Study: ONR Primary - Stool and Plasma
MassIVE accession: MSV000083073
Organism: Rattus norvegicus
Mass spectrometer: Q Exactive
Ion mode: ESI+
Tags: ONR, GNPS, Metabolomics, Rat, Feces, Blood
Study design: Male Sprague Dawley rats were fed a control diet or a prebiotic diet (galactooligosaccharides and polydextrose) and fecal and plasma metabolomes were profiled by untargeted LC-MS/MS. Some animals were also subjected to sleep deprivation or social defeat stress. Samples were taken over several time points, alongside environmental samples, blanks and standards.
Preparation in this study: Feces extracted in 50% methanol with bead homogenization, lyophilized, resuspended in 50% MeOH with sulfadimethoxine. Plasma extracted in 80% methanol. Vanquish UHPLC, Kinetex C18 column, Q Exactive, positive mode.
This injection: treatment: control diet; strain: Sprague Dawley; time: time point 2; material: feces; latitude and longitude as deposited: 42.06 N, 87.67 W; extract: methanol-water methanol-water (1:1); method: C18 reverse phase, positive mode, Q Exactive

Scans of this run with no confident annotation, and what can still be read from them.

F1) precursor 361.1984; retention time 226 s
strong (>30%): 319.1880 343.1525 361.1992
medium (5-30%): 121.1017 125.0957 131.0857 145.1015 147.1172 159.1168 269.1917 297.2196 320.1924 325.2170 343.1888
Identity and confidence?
Ion formula probably C19H30NaO5+. Another ion of the same compound would help confirm this. Confidence 0.89.
Peak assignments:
  121.1017 = C9H13+
  125.0957 = C8H13O+
  131.0857 = C10H11+
  145.1015 = C11H13+
  147.1172 = C11H15+
  159.1168 = C12H15+
  319.1880 = C17H28NaO4+ loss of C2H2O
  343.1888 = C19H28NaO4+ loss of H2O
  361.1992 = precursor

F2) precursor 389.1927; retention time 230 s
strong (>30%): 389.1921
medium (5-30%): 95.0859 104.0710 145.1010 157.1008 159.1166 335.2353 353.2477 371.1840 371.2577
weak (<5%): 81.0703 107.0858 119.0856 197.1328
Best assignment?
Ion C20H30NaO6+, likely [M+Na]+ of C20H30O6; structure open. Confidence 0.85.
Peak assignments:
  81.0703 = C6H9+
  95.0859 = C7H11+
  107.0858 = C8H11+
  119.0856 = C9H11+
  145.1010 = C11H13+
  157.1008 = C12H13+
  159.1166 = C12H15+
  197.1328 = C15H17+
  371.1840 = C20H28NaO5+ loss of H2O
  389.1921 = precursor

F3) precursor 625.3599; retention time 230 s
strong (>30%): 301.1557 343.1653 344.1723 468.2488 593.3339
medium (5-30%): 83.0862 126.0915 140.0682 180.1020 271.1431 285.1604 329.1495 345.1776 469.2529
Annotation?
Ion C34H49N4O7+, likely [M+H]+ of C34H48N4O7; structure open. Likely class: Tetrapyrroles and derivatives. Confidence 0.97.
Peak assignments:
  83.0862 = C6H11+
  126.0915 = C7H12NO+
  180.1020 = C10H14NO2+
  285.1604 = C17H21N2O2+
  301.1557 = C17H21N2O3+
  329.1495 = C18H21N2O4+
  343.1653 = C19H23N2O4+
  468.2488 = C26H34N3O5+
  593.3339 = C33H45N4O6+ loss of CH4O

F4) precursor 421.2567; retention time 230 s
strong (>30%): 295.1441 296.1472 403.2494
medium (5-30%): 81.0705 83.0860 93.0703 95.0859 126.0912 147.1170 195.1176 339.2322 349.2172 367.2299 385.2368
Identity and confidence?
Neutral losses: 2 H2O to 385.2368. Low-mass fragments fit 147.1170 C11H15+, 126.0912 C7H12NO+, 95.0859 C7H11+, 93.0703 C7H9+, 83.0860 C6H11+, 81.0705 C6H9+. No confident formula. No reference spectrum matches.

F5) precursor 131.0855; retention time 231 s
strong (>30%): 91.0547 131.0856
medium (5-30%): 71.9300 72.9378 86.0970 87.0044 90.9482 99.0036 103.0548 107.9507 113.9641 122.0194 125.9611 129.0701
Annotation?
Neutral losses: C2H4 to 103.0548. Low-mass fragments fit 129.0701 C10H9+, 103.0548 C8H7+, 91.0547 C7H7+. Commonly read as 91.0547 (benzyl or tropylium), though other structures fit. No confident formula. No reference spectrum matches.

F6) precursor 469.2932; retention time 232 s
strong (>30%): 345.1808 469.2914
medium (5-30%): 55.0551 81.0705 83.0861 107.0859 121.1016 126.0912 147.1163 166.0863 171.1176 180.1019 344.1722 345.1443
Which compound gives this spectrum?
Ion formula C27H42NaO5+; adduct and structure open. Another ion of the same compound would help confirm this. Much of the strong signal is not assigned to this ion.

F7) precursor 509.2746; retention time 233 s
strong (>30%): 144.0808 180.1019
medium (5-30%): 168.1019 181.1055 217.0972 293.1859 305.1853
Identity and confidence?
Ion formula probably C28H37N4O5+. Another ion of the same compound would help confirm this. Confidence 0.51.
Peak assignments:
  144.0808 = C10H10N+
  168.1019 = C9H14NO2+
  180.1019 = C10H14NO2+
  217.0972 = C12H13N2O2+
  293.1859 = C16H25N2O3+

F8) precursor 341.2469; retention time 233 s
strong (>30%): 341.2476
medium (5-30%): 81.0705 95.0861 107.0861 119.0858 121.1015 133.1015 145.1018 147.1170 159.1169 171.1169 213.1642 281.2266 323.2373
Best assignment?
[M+H-2H2O]+ of C23H36O4; best candidate, uncertain: Nor-3k, 7a-COOH, CC(CC(=O)O)C1CCC2C3C(O)CC4CC(=O)CCC4(C)C3CCC12C. Confidence 0.54.
Possible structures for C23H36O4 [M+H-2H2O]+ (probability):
  Nor-3k, 7a-COOH, CC(CC(=O)O)C1CCC2C3C(O)CC4CC(=O)CCC4(C)C3CCC12C: 54%
  CC(CC(=O)O)C1CCC2C3CC(O)C4CC(=O)CCC4(C)C3CCC12C: 12%
  CC(CC(=O)O)C1CCC2C3C=CC4CC(O)CCC4(C)C3CC(O)C12C: 7%
  other: 27%
Peak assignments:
  81.0705 = C6H9+
  95.0861 = C7H11+
  107.0861 = C8H11+
  119.0858 = C9H11+
  121.1015 = C9H13+
  133.1015 = C10H13+
  145.1018 = C11H13+
  147.1170 = C11H15+
  159.1169 = C12H15+
  171.1169 = C13H15+
  213.1642 = C16H21+
  281.2266 = C21H29+ loss of C2H4O2
  323.2373 = C23H31O+ loss of H2O
  341.2476 = precursor

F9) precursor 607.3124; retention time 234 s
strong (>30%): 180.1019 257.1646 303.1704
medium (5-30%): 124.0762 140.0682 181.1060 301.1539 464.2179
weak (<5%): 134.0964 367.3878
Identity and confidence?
Ion C33H43N4O7+, likely [M+H]+ of C33H42N4O7; structure open. Confidence 0.71.
Peak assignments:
  124.0762 = C7H10NO+
  134.0964 = C9H12N+
  180.1019 = C10H14NO2+
  257.1646 = C16H21N2O+
  303.1704 = C17H23N2O3+
  464.2179 = C26H30N3O5+

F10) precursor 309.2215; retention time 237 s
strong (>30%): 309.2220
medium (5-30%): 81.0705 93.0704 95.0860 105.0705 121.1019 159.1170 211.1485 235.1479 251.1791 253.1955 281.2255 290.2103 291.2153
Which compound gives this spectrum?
Ion formula C22H29O+; adduct and structure open. Confidence 0.97.
Peak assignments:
  81.0705 = C6H9+
  93.0704 = C7H9+
  95.0860 = C7H11+
  105.0705 = C8H9+
  121.1019 = C9H13+
  159.1170 = C12H15+
  211.1485 = C16H19+ loss of C6H10O
  235.1479 = C18H19+ loss of C4H10O
  251.1791 = C19H23+ loss of C3H6O
  253.1955 = C19H25+ loss of C3H4O
  309.2220 = precursor

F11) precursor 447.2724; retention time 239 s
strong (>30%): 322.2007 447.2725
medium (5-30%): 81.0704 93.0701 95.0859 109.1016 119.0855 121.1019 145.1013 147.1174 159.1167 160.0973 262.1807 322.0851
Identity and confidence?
Ion C24H40NaO6+, likely [M+Na]+ of C24H40O6; structure open. Confidence 0.82.
Possible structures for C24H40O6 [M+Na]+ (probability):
  CC(CCC(=O)O)C1CCC2C3C(O)C(O)C4CC(O)CCC4(C)C3CC(O)C12C: 17%
  CC(CCC(=O)O)C1CCC2C3C(O)C(O)C4CC(O)C(O)CC4(C)C3CCC12C: 5%
  3alpha,5beta,7alpha,23-Tetrahydroxycholan-24-oic Acid, CC(CC(O)C(=O)O)C1CCC2C3C(O)CC4(O)CC(O)CCC4(C)C3CCC12C: 3%
  other: 75%
Peak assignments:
  81.0704 = C6H9+
  93.0701 = C7H9+
  95.0859 = C7H11+
  109.1016 = C8H13+
  119.0855 = C9H11+
  121.1019 = C9H13+
  145.1013 = C11H13+
  147.1174 = C11H15+
  159.1167 = C12H15+
  447.2725 = precursor

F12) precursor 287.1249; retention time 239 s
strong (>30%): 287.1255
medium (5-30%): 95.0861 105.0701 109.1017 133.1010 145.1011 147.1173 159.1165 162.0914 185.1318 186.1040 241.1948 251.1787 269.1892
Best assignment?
Ion C15H20NaO4+, likely [M+Na]+ of C15H20O4; structure open. Confidence 0.74.
Peak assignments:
  95.0861 = C7H11+
  105.0701 = C8H9+
  109.1017 = C8H13+
  133.1010 = C10H13+
  145.1011 = C11H13+
  147.1173 = C11H15+
  159.1165 = C12H15+
  186.1040 = C13H14O+•
  287.1255 = precursor

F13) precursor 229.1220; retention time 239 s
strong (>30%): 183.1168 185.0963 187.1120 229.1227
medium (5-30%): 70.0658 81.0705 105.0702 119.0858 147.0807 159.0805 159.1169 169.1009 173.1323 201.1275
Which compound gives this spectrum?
Neutral losses: CO to 201.1275, C2H2O to 187.1120, CH2O2 to 183.1168, C2H4O2 to 169.1009. Low-mass fragments fit 159.1169 C12H15+, 119.0858 C9H11+, 105.0702 C8H9+, 81.0705 C6H9+. No confident formula. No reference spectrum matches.

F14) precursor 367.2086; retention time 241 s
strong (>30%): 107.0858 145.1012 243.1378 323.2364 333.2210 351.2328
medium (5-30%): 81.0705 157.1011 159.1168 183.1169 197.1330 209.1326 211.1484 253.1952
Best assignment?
Ion formula probably C18H32NaO6+. This scan alone may not settle the call. Confidence 0.70.
Peak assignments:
  81.0705 = C6H9+
  107.0858 = C8H11+
  145.1012 = C11H13+
  157.1011 = C12H13+
  159.1168 = C12H15+
  183.1169 = C14H15+
  197.1330 = C15H17+
  209.1326 = C16H17+
  211.1484 = C16H19+
  243.1378 = C16H19O2+

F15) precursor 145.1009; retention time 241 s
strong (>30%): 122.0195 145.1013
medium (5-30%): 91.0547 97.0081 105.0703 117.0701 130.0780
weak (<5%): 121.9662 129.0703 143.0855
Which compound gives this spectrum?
Ion formula C11H13+; adduct and structure open.

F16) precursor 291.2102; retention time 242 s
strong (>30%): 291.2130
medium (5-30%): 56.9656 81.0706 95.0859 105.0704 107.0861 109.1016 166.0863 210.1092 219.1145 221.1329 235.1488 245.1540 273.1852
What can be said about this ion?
Ion formula probably C22H27+. Another ion of the same compound would help confirm this. Confidence 0.83.
Peak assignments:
  81.0706 = C6H9+
  95.0859 = C7H11+
  105.0704 = C8H9+
  107.0861 = C8H11+
  109.1016 = C8H13+
  221.1329 = C17H17+ loss of C5H10
  235.1488 = C18H19+ loss of C4H8
  291.2130 = precursor

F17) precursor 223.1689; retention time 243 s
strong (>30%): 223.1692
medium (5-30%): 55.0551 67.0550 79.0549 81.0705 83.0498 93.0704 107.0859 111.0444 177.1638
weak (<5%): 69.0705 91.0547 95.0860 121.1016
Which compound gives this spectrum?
Ion C14H23O2+, likely [M+H]+ of C14H22O2; structure open. Confidence 0.72.
Peak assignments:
  55.0551 = C4H7+
  67.0550 = C5H7+
  69.0705 = C5H9+
  79.0549 = C6H7+
  81.0705 = C6H9+
  83.0498 = C5H7O+
  91.0547 = C7H7+
  93.0704 = C7H9+
  95.0860 = C7H11+
  107.0859 = C8H11+
  111.0444 = C6H7O2+
  121.1016 = C9H13+
  177.1638 = C13H21+ loss of CH2O2
  223.1692 = precursor

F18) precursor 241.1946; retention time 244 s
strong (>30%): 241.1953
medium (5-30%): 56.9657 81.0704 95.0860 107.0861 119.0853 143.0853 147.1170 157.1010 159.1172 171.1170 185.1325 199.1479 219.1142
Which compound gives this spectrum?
Ion C18H25+, likely [M+H-2H2O]+ of C18H28O2; structure open. Confidence 0.70.
Possible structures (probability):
  19 norandrosterone, CC12CCC3C4CCC(O)CC4CCC3C1CCC2=O as [M+H-2H2O]+: 22%
  CC1=C2CCC3C4=C(CCC3C2CC1)CC(O)CC4 as [M+H-H2O]+: 9%
  other: 69%
Peak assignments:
  81.0704 = C6H9+
  95.0860 = C7H11+
  107.0861 = C8H11+
  119.0853 = C9H11+
  143.0853 = C11H11+ loss of C7H14
  147.1170 = C11H15+ loss of C7H10
  157.1010 = C12H13+ loss of C6H12
  159.1172 = C12H15+ loss of C6H10
  171.1170 = C13H15+ loss of C5H10
  185.1325 = C14H17+ loss of C4H8
  199.1479 = C15H19+ loss of C3H6
  241.1953 = precursor

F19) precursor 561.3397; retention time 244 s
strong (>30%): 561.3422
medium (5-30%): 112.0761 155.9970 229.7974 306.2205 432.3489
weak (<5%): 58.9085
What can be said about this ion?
Ion formula probably C30H50NaO8+. This scan alone may not settle the call.

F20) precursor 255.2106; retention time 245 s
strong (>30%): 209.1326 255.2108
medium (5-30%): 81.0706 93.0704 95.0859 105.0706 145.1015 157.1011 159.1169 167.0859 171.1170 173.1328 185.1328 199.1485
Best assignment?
Ion formula C19H27+; adduct and structure open. Confidence 0.96.
Possible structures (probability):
  androst-5-en-3beta,17beta-diol, CC12CCC(O)CC1=CCC1C2CCC2(C)C(O)CCC12 as [M+H-2H2O]+: 6%
  CC12C=CCC1C1C(O)CC3CC(O)CCC3(C)C1CC2 as [M+H-2H2O]+: 4%
  CC12C=CCC1C1=CC=C3CCCCC3(C)C1CC2 as [M+H]+: 4%
  other: 86%
Peak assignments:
  81.0706 = C6H9+
  93.0704 = C7H9+
  95.0859 = C7H11+
  105.0706 = C8H9+
  145.1015 = C11H13+
  157.1011 = C12H13+ loss of C7H14
  159.1169 = C12H15+ loss of C7H12
  171.1170 = C13H15+ loss of C6H12
  173.1328 = C13H17+ loss of C6H10
  185.1328 = C14H17+ loss of C5H10
  199.1485 = C15H19+ loss of C4H8
  255.2108 = precursor

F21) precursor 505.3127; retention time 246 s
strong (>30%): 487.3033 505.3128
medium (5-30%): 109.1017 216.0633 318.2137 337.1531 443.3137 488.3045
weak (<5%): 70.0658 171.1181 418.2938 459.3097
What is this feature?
Neutral losses: H2O to 487.3033, CH2O2 to 459.3097. Low-mass fragments fit 109.1017 C8H13+. No confident formula. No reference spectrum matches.

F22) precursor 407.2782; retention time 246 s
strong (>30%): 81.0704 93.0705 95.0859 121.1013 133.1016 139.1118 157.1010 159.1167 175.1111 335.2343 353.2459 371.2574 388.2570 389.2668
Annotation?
Ion formula C24H39O5+; adduct and structure open. Likely class: Steroids and steroid derivatives. Confidence 0.90.
Possible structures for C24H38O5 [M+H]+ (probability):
  7-Ketodeoxycholic acid, CC(CCC(=O)O)C1CCC2C3C(=O)CC4CC(O)CCC4(C)C3CC(O)C12C: 7%
  3-alpha-7-beta-12-keto, CC(CCC(=O)O)C1CCC2C3C(O)CC4CC(O)CCC4(C)C3CC(=O)C12C: 4%
  other: 89%
Peak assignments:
  81.0704 = C6H9+
  93.0705 = C7H9+
  95.0859 = C7H11+
  121.1013 = C9H13+
  133.1016 = C10H13+
  139.1118 = C9H15O+
  157.1010 = C12H13+
  159.1167 = C12H15+

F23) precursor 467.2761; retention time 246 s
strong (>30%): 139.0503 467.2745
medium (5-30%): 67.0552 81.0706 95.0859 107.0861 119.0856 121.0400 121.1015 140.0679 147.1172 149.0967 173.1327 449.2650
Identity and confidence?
Ion formula probably C24H39N2O7+. This scan alone may not settle the call. Confidence 0.73.
Peak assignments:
  67.0552 = C5H7+
  81.0706 = C6H9+
  95.0859 = C7H11+
  107.0861 = C8H11+
  119.0856 = C9H11+
  121.0400 = C6H5N2O+
  121.1015 = C9H13+
  139.0503 = C6H7N2O2+
  147.1172 = C11H15+
  149.0967 = C10H13O+
  173.1327 = C13H17+
  449.2650 = C24H37N2O6+ loss of H2O
  467.2745 = precursor

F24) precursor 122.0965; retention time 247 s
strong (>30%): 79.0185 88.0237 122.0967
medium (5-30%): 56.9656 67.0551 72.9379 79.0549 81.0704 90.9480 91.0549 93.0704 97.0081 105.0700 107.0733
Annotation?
Ion formula C8H12N+; adduct and structure open.

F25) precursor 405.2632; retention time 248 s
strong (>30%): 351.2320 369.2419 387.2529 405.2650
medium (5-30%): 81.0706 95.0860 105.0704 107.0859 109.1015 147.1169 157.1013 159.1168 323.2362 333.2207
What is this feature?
Ion C24H37O5+, likely [M+H]+ of C24H36O5; structure open. Likely class: Steroids and steroid derivatives. Confidence 0.83.
Possible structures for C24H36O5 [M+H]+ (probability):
  12alpha-hydroxy-3,7-diketocholanic acid, CC(CCC(=O)O)C1CCC2C3C(=O)CC4CC(=O)CCC4(C)C3CC(O)C12C: 15%
  3alpha,12alpha-Dihydroxy-6-oxo-5beta-chol-7-en-24-oic Acid, CC(CCC(=O)O)C1CCC2C3=CC(=O)C4CC(O)CCC4(C)C3CC(O)C21C: 9%
  6,7-diketolithocholic acid, CC(CCC(=O)O)C1CCC2C3C(=O)C(=O)C4CC(O)CCC4(C)C3CCC12C: 4%
  3alpha-Hydroxy-1,7-dioxo-5beta-cholan-24-oic Acid, CC(CCC(=O)O)C1CCC2C3C(=O)CC4CC(O)CC(=O)C4(C)C3CCC12C: 4%
  2beta,3beta-Dihydroxy-6-oxo-5alpha-chol-7-en-24-oic acid, CC(CCC(=O)O)C1CCC2C3=CC(=O)C4CC(O)C(O)CC4(C)C3CCC21C: 3%
  other: 65%
Peak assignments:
  81.0706 = C6H9+
  95.0860 = C7H11+
  105.0704 = C8H9+
  107.0859 = C8H11+
  109.1015 = C8H13+
  147.1169 = C11H15+
  157.1013 = C12H13+
  159.1168 = C12H15+
  351.2320 = C24H31O2+ loss of 3 H2O
  387.2529 = C24H35O4+ loss of H2O
  405.2650 = precursor

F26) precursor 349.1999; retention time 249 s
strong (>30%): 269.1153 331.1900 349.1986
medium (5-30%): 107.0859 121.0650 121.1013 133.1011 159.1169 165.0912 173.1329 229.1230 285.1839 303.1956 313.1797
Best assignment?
Neutral losses: H2O to 331.1900, 2 H2O to 313.1797, CH2O2 to 303.1956, CH2O2 + H2O to 285.1839. Low-mass fragments fit 173.1329 C13H17+, 159.1169 C12H15+, 133.1011 C10H13+, 121.1013 C9H13+, 121.0650 C8H9O+, 107.0859 C8H11+. No confident formula. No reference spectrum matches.

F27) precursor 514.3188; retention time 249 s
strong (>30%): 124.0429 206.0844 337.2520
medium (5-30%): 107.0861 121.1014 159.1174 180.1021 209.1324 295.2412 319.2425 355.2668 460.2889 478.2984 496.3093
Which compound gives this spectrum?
[M+H]+ of C27H47NO6S; a weak lead is CC(CCC(=O)NCCS(C)(=O)=O)C1CCC2C3C(O)CC4CC(O)CCC4(C)C3CC(O)C12C or something close to it. Likely class: Steroids and steroid derivatives. Confidence 0.51.
Possible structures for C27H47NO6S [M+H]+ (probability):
  CC(CCC(=O)NCCS(C)(=O)=O)C1CCC2C3C(O)CC4CC(O)CCC4(C)C3CC(O)C12C: 25%
  CC(CCC(=O)NCCS(C)(=O)=O)C1CCC2C3C(O)C(O)C4CC(O)CCC4(C)C3CCC12C (in silico): 6%
  other: 69%
Peak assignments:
  107.0861 = C8H11+
  121.1014 = C9H13+
  124.0429 = C3H10NO2S+
  159.1174 = C12H15+
  180.1021 = C10H14NO2+
  206.0844 = C8H16NO3S+
  209.1324 = C16H17+
  319.2425 = C24H31+
  355.2668 = C21H39O2S+
  460.2889 = C27H42NO3S+ loss of 3 H2O
  478.2984 = C27H44NO4S+ loss of 2 H2O
  496.3093 = C27H46NO5S+ loss of H2O

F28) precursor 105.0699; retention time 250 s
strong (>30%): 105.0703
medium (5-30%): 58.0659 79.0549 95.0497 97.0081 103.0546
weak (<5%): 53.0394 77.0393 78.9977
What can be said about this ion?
Ion formula C8H9+; adduct and structure open.

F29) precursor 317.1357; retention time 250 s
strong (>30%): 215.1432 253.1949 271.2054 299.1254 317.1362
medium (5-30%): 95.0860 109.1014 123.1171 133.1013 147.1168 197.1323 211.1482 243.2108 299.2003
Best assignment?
Ion C16H22NaO5+, likely [M+Na]+ of C16H22O5; structure open. Confidence 0.78.
Peak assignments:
  95.0860 = C7H11+
  109.1014 = C8H13+
  123.1171 = C9H15+
  133.1013 = C10H13+
  147.1168 = C11H15+
  197.1323 = C15H17+
  215.1432 = C15H19O+
  299.1254 = C16H20NaO4+ loss of H2O
  317.1362 = precursor
